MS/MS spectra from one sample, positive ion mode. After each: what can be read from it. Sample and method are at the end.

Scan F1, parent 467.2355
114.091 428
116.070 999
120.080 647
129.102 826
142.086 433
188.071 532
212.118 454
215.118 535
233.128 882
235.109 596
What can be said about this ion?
Fragments with one fitting formula: 116.070 C5H10NO2+. No confident formula. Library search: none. Retention 5.5 min.

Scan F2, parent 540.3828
99.091 387 C5H11N2+
116.069 180 C5H10NO2+
126.102 165 C6H12N3+
129.101 173
227.128 185
245.138 209
367.270 301
409.292 999
410.295 217
496.396 215 C25H50N7O3+
What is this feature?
Ion C26H50N7O5+, likely [M+H]+ of C26H49N7O5; structure open. (p = 0.74). Retention 6.7 min.

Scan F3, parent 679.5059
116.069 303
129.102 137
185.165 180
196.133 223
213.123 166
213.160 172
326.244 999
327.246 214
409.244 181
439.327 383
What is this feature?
Fragments with one fitting formula: 116.069 C5H10NO2+. No confident formula. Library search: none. Retention 6.6 min.

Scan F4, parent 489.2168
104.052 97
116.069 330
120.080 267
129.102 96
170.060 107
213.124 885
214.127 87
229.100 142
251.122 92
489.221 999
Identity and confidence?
Fragments with one fitting formula: 116.069 C5H10NO2+. No confident formula. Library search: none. Retention 5.5 min.

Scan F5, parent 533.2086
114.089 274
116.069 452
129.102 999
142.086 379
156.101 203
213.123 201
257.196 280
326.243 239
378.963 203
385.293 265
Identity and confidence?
Fragments with one fitting formula: 116.069 C5H10NO2+. No confident formula. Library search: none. Retention 6.3 min.

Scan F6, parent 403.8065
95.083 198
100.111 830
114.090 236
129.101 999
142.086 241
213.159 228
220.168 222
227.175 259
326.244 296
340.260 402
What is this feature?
Fragments with one fitting formula: 100.111 C6H14N+. No confident formula. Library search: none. Retention 6.7 min.

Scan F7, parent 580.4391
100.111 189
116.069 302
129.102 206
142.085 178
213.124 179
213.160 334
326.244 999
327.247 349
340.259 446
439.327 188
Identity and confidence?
Fragments with one fitting formula: 116.069 C5H10NO2+, 100.111 C6H14N+. No confident formula. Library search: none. Retention 6.2 min.

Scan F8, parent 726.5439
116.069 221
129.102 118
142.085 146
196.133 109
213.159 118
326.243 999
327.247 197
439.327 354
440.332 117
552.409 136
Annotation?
Fragments with one fitting formula: 116.069 C5H10NO2+. No confident formula. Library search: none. Retention 6.6 min.

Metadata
Organism: Photorhabdus or Xenorhabdus
MS platform: impact
Preparation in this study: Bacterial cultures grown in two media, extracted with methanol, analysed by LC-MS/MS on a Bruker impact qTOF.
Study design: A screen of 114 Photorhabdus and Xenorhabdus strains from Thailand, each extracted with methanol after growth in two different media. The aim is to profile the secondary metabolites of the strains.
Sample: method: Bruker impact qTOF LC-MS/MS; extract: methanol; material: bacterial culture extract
Title: PhotoXeno Thai screen
Keywords: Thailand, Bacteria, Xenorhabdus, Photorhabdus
